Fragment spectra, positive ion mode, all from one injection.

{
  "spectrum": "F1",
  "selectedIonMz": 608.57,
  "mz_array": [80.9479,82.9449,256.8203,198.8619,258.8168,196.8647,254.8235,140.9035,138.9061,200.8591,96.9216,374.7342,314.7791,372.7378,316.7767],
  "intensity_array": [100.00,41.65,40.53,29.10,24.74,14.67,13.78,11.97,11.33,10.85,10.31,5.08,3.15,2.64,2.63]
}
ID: Likely inorganic or metal-containing ion. (p = 0.80). Observed at 38 s.

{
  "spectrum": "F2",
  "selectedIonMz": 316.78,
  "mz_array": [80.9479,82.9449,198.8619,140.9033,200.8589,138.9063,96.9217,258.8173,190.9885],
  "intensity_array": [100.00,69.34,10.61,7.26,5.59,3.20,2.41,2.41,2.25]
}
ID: Likely inorganic or metal-containing ion. (p = 0.80). Observed at 43 s.

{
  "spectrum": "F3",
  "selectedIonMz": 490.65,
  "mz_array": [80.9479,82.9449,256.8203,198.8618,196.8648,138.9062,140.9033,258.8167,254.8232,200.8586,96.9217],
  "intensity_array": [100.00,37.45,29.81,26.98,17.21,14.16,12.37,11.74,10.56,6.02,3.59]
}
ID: Likely inorganic or metal-containing ion. (p = 0.80). Observed at 46 s.

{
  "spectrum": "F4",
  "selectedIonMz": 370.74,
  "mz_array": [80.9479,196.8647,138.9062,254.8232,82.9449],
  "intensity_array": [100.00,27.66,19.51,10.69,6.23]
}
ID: Likely inorganic or metal-containing ion. (p = 0.80). Observed at 48 s.

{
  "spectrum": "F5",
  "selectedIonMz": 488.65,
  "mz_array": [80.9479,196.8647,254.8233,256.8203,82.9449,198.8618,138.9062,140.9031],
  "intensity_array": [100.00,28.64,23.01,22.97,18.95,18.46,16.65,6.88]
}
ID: Likely inorganic or metal-containing ion. (p = 0.80). Observed at 49 s.

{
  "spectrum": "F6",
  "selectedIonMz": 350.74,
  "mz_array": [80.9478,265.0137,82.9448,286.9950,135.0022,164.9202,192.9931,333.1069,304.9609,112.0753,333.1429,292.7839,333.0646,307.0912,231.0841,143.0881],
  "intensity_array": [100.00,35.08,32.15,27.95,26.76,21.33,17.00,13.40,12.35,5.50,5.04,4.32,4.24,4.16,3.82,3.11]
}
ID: Likely inorganic or metal-containing ion. A better scan would help confirm this. (p = 0.78). Observed at 52 s.

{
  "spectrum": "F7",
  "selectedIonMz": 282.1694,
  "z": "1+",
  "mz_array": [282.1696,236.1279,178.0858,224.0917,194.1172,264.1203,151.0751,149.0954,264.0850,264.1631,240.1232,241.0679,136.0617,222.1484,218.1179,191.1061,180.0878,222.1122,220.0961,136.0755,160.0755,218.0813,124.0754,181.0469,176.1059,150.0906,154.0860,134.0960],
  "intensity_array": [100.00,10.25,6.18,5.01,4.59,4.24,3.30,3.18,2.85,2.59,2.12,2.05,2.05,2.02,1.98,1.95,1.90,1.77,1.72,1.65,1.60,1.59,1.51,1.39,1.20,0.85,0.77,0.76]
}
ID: By mass alone: 154.0860 C8H12NO2+, 136.0755 C8H10NO+, 136.0617 C5H6N5+, 134.0960 C9H12N+, 124.0754 C7H10NO+. Observed at 64 s.

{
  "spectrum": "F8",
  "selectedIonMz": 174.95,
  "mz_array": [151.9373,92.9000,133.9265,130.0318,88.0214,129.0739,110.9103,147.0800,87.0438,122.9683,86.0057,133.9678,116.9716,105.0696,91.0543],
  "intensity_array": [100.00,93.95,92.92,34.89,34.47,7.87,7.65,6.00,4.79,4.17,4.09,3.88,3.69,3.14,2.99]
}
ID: Likely inorganic or metal-containing ion. (p = 0.80). Observed at 87 s.

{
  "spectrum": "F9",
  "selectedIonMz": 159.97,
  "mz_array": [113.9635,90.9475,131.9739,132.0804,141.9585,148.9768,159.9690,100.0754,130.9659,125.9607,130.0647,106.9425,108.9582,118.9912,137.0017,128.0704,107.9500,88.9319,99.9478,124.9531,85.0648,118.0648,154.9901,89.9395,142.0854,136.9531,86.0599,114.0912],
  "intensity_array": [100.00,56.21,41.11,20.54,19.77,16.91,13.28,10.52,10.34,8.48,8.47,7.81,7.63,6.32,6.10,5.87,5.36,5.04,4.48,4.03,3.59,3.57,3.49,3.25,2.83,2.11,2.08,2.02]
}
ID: Likely inorganic or metal-containing ion. (p = 0.80). Observed at 87 s.

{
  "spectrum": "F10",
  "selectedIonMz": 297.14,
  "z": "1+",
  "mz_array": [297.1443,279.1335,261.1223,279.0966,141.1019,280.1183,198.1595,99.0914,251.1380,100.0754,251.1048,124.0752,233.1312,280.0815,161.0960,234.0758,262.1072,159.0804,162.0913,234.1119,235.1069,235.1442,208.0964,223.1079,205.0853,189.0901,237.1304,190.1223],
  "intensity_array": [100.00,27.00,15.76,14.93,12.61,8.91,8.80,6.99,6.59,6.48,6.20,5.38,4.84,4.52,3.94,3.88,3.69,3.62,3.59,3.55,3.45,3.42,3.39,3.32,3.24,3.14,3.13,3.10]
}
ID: By mass alone: 141.1019 C7H13N2O+, 124.0752 C7H10NO+, 100.0754 C5H10NO+, 99.0914 C5H11N2+. Observed at 120 s.

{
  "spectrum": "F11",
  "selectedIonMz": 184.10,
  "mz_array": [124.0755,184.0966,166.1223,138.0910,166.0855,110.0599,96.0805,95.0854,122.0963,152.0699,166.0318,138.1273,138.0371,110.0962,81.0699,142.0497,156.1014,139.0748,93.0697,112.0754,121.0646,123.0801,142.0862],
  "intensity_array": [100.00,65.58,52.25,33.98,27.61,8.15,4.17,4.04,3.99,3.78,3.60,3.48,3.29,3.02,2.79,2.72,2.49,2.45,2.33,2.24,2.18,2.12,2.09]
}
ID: Unassigned. Observed at 239 s.

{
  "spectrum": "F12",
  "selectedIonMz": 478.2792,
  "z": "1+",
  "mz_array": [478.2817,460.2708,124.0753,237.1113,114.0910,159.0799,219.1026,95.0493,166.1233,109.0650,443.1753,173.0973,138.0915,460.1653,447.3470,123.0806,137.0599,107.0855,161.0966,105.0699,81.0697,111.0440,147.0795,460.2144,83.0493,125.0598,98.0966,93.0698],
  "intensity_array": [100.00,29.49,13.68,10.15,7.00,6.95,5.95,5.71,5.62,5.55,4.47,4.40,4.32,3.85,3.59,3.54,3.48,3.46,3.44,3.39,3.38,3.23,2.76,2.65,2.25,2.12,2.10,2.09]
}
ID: By mass alone: 138.0915 C8H12NO+, 137.0599 C8H9O2+, 125.0598 C7H9O2+, 124.0753 C7H10NO+, 123.0806 C8H11O+, 114.0910 C6H12NO+, 111.0440 C6H7O2+, 109.0650 C7H9O+, 107.0855 C8H11+, 105.0699 C8H9+, 98.0966 C6H12N+, 95.0493 C6H7O+, 93.0698 C7H9+, 83.0493 C5H7O+, 81.0697 C6H9+. Observed at 262 s.

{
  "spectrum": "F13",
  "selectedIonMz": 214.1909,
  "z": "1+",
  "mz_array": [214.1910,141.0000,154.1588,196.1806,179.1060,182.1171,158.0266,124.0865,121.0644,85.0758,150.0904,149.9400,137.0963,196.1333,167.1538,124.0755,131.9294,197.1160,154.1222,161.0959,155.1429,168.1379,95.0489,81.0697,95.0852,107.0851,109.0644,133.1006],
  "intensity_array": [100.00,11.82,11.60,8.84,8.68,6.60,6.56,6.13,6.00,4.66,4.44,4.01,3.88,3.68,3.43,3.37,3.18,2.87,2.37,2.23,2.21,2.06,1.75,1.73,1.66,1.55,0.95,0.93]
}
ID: By mass alone: 168.1379 C10H18NO+, 167.1538 C10H19N2+, 155.1429 C10H19O+, 154.1588 C10H20N+, 154.1222 C9H16NO+, 95.0852 C7H11+, 85.0758 C4H9N2+, 81.0697 C6H9+. Observed at 321 s.

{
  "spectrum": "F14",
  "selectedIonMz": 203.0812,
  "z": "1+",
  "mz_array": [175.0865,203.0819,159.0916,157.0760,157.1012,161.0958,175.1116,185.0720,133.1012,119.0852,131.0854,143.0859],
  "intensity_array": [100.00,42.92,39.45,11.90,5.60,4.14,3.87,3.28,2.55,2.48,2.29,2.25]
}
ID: By mass alone: 159.0916 C10H11N2+, 157.0760 C10H9N2+. Observed at 345 s.

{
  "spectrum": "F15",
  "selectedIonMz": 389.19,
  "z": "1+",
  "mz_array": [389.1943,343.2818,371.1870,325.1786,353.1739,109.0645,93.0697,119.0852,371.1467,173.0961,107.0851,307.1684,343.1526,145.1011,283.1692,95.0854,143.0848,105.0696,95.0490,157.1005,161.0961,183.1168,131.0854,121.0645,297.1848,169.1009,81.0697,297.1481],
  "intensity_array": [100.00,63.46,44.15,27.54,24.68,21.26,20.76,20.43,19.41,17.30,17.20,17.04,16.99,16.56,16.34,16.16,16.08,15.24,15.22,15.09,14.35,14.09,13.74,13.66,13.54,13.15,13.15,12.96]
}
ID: By mass alone: 169.1009 C13H13+, 157.1005 C12H13+, 143.0848 C11H11+, 131.0854 C10H11+, 121.0645 C8H9O+, 119.0852 C9H11+, 109.0645 C7H9O+, 107.0851 C8H11+, 105.0696 C8H9+, 95.0854 C7H11+, 95.0490 C6H7O+, 93.0697 C7H9+, 81.0697 C6H9+. Observed at 400 s.

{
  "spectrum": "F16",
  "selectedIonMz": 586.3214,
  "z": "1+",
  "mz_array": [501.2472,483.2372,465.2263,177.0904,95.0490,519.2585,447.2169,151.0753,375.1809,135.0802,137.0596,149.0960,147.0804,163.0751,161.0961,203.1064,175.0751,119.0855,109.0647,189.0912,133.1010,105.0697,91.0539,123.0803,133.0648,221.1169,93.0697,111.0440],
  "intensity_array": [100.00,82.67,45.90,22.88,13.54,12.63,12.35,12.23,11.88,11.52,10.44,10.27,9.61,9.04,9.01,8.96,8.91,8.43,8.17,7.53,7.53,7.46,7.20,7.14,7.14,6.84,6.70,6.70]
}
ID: By mass alone: 151.0753 C9H11O2+, 149.0960 C10H13O+, 135.0802 C9H11O+, 133.1010 C10H13+, 123.0803 C8H11O+, 119.0855 C9H11+, 111.0440 C6H7O2+, 109.0647 C7H9O+, 105.0697 C8H9+, 95.0490 C6H7O+, 93.0697 C7H9+, 91.0539 C7H7+. Observed at 429 s.

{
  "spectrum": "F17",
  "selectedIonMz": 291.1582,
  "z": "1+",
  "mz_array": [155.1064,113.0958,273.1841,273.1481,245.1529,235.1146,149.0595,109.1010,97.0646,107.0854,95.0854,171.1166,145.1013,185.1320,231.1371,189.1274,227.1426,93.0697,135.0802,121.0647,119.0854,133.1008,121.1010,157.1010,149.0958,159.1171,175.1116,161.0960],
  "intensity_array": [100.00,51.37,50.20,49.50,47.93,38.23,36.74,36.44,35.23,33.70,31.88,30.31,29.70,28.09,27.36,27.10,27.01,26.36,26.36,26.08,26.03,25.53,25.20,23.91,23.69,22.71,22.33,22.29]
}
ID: By mass alone: 171.1166 C13H15+, 159.1171 C12H15+, 157.1010 C12H13+, 155.1064 C9H15O2+, 149.0958 C10H13O+, 135.0802 C9H11O+, 133.1008 C10H13+, 121.1010 C9H13+, 121.0647 C8H9O+, 119.0854 C9H11+, 113.0958 C7H13O+, 109.1010 C8H13+, 107.0854 C8H11+, 97.0646 C6H9O+, 95.0854 C7H11+, 93.0697 C7H9+. Observed at 458 s.

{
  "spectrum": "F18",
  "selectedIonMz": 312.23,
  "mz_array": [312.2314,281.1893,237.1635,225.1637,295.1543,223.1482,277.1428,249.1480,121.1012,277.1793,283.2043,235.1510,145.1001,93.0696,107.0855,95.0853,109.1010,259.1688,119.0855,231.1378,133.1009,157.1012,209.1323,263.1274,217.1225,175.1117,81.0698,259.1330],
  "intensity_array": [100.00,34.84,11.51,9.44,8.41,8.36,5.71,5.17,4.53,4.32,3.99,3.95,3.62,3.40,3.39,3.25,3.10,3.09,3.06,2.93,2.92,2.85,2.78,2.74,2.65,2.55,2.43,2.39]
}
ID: By mass alone: 133.1009 C10H13+, 121.1012 C9H13+, 119.0855 C9H11+, 109.1010 C8H13+, 107.0855 C8H11+, 95.0853 C7H11+, 93.0696 C7H9+, 81.0698 C6H9+. Observed at 459 s.

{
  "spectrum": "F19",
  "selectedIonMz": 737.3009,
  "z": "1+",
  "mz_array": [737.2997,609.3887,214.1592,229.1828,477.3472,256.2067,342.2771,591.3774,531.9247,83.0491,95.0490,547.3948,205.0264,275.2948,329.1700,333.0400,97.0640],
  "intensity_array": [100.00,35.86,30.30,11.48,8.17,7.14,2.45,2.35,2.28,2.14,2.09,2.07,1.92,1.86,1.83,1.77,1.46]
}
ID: By mass alone: 95.0490 C6H7O+, 83.0491 C5H7O+. Observed at 477 s.
